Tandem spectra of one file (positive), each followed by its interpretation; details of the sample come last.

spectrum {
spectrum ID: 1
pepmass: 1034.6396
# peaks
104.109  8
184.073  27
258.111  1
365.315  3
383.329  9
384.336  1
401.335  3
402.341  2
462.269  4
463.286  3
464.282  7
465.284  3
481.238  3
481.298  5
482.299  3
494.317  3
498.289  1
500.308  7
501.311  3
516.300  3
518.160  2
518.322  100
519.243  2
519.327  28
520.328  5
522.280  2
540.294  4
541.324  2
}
Ion formula probably C54H97O14S2+. What was isolated is the M+1 isotope of that ion. (p = 0.69). tR 5.5 min.

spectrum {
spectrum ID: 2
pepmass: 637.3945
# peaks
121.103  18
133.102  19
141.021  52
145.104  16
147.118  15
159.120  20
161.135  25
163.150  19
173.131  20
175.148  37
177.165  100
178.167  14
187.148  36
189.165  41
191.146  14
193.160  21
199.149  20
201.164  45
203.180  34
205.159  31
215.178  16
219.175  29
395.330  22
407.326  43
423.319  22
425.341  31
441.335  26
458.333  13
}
Ion formula probably C35H57O10+. (p = 0.86). tR 4.9 min.
Peak assignments: 133.102 C10H13+; 173.131 C13H17+; 175.148 C13H19+; 177.165 C13H21+; 187.148 C14H19+; 193.160 C13H21O+; 199.149 C15H19+; 201.164 C15H21+; 203.180 C15H23+; 205.159 C14H21O+; 215.178 C16H23+; 219.175 C15H23O+; 395.330 C28H43O+; 425.341 C29H45O2+; 441.335 C29H45O3+

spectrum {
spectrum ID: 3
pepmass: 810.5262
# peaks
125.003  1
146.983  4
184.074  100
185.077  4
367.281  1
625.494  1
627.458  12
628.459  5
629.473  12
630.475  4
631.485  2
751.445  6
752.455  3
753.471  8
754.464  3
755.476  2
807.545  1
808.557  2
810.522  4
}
Ion formula probably C42H78NNaO10P+. Another ion of the same compound would help confirm this. (p = 0.54). tR 7.5 min.
Peak assignments: 751.445 C39H69NaO10P+; 753.471 C39H71NaO10P+; 810.522 C42H78NNaO10P+ precursor

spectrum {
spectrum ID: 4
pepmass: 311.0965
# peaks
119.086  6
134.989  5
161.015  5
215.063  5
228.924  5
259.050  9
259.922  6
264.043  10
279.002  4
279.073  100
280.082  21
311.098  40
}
Tentatively COC(=O)c1cccnc1Nc1cccc(C(F)(F)F)c1C (C15H13F3N2O2, [M+H]+). (p = 0.52). tR 13.6 min.
Possible structures for C15H13F3N2O2 [M+H]+ (probability): 52% COC(=O)c1cccnc1Nc1cccc(C(F)(F)F)c1C; 48% other
Peak assignments: 279.073 C14H10F3N2O+; 280.082 C14H11F3N2O+•; 311.098 C15H14F3N2O2+ precursor

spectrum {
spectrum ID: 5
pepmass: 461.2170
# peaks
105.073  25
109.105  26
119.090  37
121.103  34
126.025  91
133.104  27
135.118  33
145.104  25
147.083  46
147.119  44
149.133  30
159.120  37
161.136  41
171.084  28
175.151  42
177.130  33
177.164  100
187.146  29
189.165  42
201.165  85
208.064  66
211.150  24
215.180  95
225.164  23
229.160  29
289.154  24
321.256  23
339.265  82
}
Composition C25H33O8+; not identified further. This scan alone may not settle the call. Some main peaks are unassigned, so the spectrum may be mixed. tR 4.4 min.

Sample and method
Source given for the study: animalia
Mass spectrometer: maXis
Preparation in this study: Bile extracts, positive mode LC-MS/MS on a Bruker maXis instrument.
Material: bile
Method: positive mode LC-MS/MS, maXis
Project: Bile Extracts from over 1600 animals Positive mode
